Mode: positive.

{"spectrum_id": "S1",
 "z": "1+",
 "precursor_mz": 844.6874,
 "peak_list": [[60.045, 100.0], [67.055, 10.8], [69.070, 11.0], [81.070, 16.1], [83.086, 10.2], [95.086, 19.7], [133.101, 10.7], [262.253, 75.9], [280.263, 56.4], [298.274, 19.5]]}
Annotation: Small ions: 95.086 C7H11+, 83.086 C6H11+, 81.070 C6H9+, 69.070 C5H9+, 67.055 C5H7+, 60.045 C2H6NO+. tR 7.8 min.

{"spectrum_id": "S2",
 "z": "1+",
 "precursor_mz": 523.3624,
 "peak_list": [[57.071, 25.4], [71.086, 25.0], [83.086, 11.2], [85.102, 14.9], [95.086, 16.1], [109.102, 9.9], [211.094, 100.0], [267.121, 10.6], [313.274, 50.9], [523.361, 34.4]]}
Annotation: Small ions: 109.102 C8H13+, 95.086 C7H11+, 85.102 C6H13+, 83.086 C6H11+, 71.086 C5H11+. tR 7.8 min.

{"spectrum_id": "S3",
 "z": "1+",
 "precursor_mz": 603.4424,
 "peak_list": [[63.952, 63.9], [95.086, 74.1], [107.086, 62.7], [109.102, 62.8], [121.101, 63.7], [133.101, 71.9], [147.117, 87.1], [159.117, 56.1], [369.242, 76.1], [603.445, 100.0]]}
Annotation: Small ions: 109.102 C8H13+, 107.086 C8H11+, 95.086 C7H11+. tR 7.8 min.

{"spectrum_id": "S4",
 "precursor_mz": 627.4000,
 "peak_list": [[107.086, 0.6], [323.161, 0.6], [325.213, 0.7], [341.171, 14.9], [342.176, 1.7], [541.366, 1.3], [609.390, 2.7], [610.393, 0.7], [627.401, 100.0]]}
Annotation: No annotation. tR 7.8 min.

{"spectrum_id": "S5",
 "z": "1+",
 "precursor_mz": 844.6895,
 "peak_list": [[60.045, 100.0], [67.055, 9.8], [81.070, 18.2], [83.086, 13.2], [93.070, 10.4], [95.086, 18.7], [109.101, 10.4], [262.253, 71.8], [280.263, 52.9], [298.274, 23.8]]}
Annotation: Small ions: 109.101 C8H13+, 95.086 C7H11+, 93.070 C7H9+, 83.086 C6H11+, 81.070 C6H9+, 67.055 C5H7+, 60.045 C2H6NO+. tR 7.9 min.

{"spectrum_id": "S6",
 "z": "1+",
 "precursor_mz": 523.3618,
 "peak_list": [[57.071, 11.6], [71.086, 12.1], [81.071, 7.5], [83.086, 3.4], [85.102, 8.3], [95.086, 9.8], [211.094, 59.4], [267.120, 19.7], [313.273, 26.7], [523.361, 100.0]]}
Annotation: Small ions: 95.086 C7H11+, 85.102 C6H13+, 83.086 C6H11+, 81.071 C6H9+, 71.086 C5H11+, 57.071 C4H9+. tR 7.9 min.

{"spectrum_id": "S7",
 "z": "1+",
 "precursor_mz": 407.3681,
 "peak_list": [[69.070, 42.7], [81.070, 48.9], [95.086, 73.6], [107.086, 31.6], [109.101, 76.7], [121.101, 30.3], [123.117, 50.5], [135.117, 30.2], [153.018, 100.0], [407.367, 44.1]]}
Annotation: Small ions: 123.117 C9H15+, 109.101 C8H13+, 107.086 C8H11+, 95.086 C7H11+, 81.070 C6H9+, 69.070 C5H9+. tR 7.9 min.

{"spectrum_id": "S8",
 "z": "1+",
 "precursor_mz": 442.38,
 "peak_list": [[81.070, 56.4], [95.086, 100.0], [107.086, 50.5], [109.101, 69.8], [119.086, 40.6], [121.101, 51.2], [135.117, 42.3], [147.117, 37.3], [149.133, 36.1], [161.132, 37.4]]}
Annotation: Small ions: 161.132 C12H17+, 149.133 C11H17+, 119.086 C9H11+, 109.101 C8H13+, 107.086 C8H11+, 95.086 C7H11+, 81.070 C6H9+. tR 7.9 min.

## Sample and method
Species: Euphorbiaceae
MS platform: Q-Exactive Plus
Preparation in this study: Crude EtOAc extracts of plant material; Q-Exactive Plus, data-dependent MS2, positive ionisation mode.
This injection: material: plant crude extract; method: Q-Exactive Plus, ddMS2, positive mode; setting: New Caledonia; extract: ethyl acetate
Dataset: New Caledonian Euphorbiaceae part1
Accession: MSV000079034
